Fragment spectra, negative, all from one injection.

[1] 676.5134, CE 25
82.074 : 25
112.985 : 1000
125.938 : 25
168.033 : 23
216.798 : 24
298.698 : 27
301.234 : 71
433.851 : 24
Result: Ion formula probably C38H71NNaO7-. Another ion of the same compound would help confirm this. Elutes at 10.0 min.

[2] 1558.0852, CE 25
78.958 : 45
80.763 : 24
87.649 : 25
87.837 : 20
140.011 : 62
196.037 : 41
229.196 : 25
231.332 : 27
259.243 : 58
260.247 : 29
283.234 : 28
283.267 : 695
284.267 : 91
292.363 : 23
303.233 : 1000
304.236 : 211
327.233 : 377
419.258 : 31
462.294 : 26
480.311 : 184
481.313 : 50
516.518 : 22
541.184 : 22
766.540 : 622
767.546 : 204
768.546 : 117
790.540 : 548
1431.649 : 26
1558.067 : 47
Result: Ion formula probably C88H155N2O16P2-. Another ion of the same compound would help confirm this. Elutes at 10.1 min.

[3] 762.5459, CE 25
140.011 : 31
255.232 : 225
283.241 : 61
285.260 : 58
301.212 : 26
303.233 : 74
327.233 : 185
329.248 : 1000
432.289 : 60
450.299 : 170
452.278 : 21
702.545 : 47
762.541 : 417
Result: Ion formula probably C44H77NO7P-. Elutes at 10.1 min.

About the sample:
Source: Mus musculus
Acquired on: Thermo Q Exactive Plus Orbitrap
Time: 3 h NAC
Treatment: 24 h fasting then N-acetylcysteine
Genotype: wild type
Method: negative mode, reversed phase C18
Material: liver
Run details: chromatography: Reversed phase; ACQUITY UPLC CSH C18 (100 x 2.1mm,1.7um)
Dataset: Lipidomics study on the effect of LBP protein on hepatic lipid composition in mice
